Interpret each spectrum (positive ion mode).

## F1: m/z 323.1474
{"m_z": [323.1475, 263.1259, 209.0789, 262.8986, 123.0418, 193.0840, 235.1311, 223.0945, 280.9092, 305.1741, 137.0573, 305.1374, 265.1052, 305.2124, 121.0626, 235.0947, 165.0524, 263.0880, 175.1095, 179.0678, 261.1821, 164.0812, 277.1786, 179.1064, 104.9928, 164.9293, 249.1102, 277.1404, 251.0889, 135.0785, 265.1442, 137.0960, 235.1670, 177.0904, 123.0807, 251.1243], "rel_int": [1000, 119, 101, 64, 55, 47, 31, 27, 27, 25, 18, 15, 13, 11, 11, 10, 10, 10, 10, 9, 9, 9, 8, 8, 8, 8, 7, 7, 7, 7, 7, 7, 7, 7, 7, 6], "label": ["precursor", "C13H20NaO4+ loss of C2H4O2", "C9H14NaO4+", "", "C5H8NaO2+", "C9H14NaO3+", "C12H20NaO3+ loss of C3H4O3", "C10H16NaO4+", "", "", "C6H10NaO2+", "C15H22NaO5+ loss of H2O", "C12H18NaO5+ loss of C3H6O", "", "C6H10NaO+", "C11H16NaO4+ loss of C4H8O2", "C7H10NaO3+", "C12H16NaO5+ loss of C3H8O", "C10H16NaO+", "C8H12NaO3+", "", "", "", "C11H15O2+", "", "", "C12H18NaO4+ loss of C3H6O2", "C14H22NaO4+ loss of CH2O2", "C11H16NaO5+ loss of C4H8O", "C7H12NaO+", "C15H21O4+ loss of H3NaO2", "C9H13O+", "C13H24NaO2+ loss of C2O4", "C11H13O2+", "C8H11O+", ""]}
-> C15H24NaO6+; most likely C15H24O6 as [M+Na]+. No structure assigned. RT = 161 s

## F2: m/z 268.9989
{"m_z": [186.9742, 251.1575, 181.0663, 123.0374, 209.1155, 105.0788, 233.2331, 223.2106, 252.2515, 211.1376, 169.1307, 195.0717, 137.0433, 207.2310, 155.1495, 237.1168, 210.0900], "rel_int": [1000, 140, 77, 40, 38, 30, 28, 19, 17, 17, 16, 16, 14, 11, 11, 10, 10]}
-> Ion formula probably C10H7Cl2N4O+. This scan alone may not settle the call. Much of the strong signal is not assigned to this ion. RT = 164 s

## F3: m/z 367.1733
{"m_z": [367.1742, 123.0418, 237.1101, 193.0840, 253.1047, 137.0576, 307.1520, 265.1411, 279.1571, 209.0787, 207.0992, 181.0839, 279.1202, 253.1420, 223.0949, 165.0527, 121.0624, 179.0679, 293.1360, 195.0996, 251.1256, 309.1311, 349.1638, 177.0887, 309.1675, 267.1208, 195.0644, 295.1521, 164.9297, 307.1166, 123.0807, 263.1255, 235.0938, 221.1161, 307.1901, 164.0808], "rel_int": [1000, 245, 145, 95, 93, 84, 81, 79, 68, 56, 48, 47, 45, 44, 42, 38, 37, 37, 36, 36, 34, 30, 28, 28, 24, 23, 21, 21, 19, 18, 18, 18, 18, 18, 17, 17], "label": ["precursor", "C5H8NaO2+", "C11H18NaO4+", "C9H14NaO3+", "C11H18NaO5+", "C6H10NaO2+", "C15H24NaO5+ loss of C2H4O2", "C13H22NaO4+", "C14H24NaO4+ loss of C3H4O3", "C9H14NaO4+", "C10H16NaO3+", "C8H14NaO3+", "C13H20NaO5+ loss of C4H8O2", "C12H22NaO4+", "C10H16NaO4+", "C7H10NaO3+", "C6H10NaO+", "C8H12NaO3+", "C14H22NaO5+ loss of C3H6O2", "C9H16NaO3+", "C12H20NaO4+", "C14H22NaO6+ loss of C3H6O", "C17H26NaO6+ loss of H2O", "C9H14NaO2+", "C15H26NaO5+ loss of C2H2O2", "C12H20NaO5+", "C10H11O4+", "C14H24NaO5+ loss of C3H4O2", "", "C14H20NaO6+ loss of C3H8O", "C8H11O+", "C13H20NaO4+", "C11H16NaO4+", "", "", ""]}
-> C17H28NaO7+; most likely C17H28O7 as [M+Na]+. No structure assigned. RT = 169 s

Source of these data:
Organism or sample type: Homo sapiens
Instrument: LTQ Velos ETD
Study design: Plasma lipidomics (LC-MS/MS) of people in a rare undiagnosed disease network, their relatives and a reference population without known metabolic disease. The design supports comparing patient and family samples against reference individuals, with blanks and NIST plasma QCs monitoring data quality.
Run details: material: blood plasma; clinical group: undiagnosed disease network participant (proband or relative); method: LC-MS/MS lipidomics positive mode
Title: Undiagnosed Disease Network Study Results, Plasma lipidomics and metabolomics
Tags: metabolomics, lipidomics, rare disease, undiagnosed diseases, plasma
